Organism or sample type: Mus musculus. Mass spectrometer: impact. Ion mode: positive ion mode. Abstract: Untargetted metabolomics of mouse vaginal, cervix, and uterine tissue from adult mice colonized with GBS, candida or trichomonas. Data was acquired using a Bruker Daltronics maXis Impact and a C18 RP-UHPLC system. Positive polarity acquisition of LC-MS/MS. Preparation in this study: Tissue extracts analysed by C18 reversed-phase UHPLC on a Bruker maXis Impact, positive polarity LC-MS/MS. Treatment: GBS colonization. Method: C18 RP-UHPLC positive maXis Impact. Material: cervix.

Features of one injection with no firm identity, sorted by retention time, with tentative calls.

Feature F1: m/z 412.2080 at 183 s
86.0996 (6), 104.1080 (24), 124.9992 (9, C2H6O4P+), 127.0747 (3), 155.0694 (4, C8H11O3+), 184.0718 (100, C5H15NO4P+), 185.0761 (5), 229.1417 (8, C12H21O4+), 368.8854 (4), 370.8853 (9), 394.1972 (5, C17H33NO7P+ (loss of H2O)), 412.2079 (9, C17H35NO8P+ (precursor))
Tentatively the lipid LPC 9:1;O (C17H34NO8P, [M+H]+).

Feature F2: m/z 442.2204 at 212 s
86.0990 (6), 104.1057 (17, C5H14NO+), 124.9984 (6), 155.0654 (8), 184.0715 (100, C9H12O4+•), 185.0732 (8), 259.1565 (8), 439.7835 (5), 442.2199 (13, C18H37NO9P+ (precursor))
Best ion formula, uncertain: C18H37NO9P+. Likely class: Glycerophospholipids.
Structure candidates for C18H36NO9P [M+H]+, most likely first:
  0.13 CC(=O)OC(COCCCCCCCC(=O)O)COP(=O)([O-])OCC[N+](C)(C)C
  0.87 other

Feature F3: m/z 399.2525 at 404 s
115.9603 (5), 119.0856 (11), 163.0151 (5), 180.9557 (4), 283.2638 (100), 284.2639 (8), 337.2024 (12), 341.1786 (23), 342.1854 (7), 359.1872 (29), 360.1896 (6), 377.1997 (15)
Composition C18H40O7P+; not identified further. Another ion of the same compound would help confirm this. Some main peaks are unassigned, so the spectrum may be mixed.

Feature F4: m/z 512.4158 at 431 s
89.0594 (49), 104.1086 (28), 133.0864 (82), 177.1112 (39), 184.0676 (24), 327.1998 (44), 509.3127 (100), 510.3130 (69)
C26H58NO8+; most likely C26H54O8 as [M+NH4]+. No structure assigned.

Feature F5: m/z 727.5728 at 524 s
146.9810 (18), 184.0724 (100), 339.2879 (5), 361.2727 (17), 542.4908 (19), 543.4960 (8), 544.5071 (24), 545.5098 (6), 666.4850 (20), 667.4858 (7), 668.5004 (26, C36H72NNaO6P+ (loss of C3H9N)), 669.5010 (12), 725.5619 (10), 727.5735 (18, C39H81N2NaO6P+ (precursor))
Best ion formula, uncertain: C39H81N2NaO6P+.
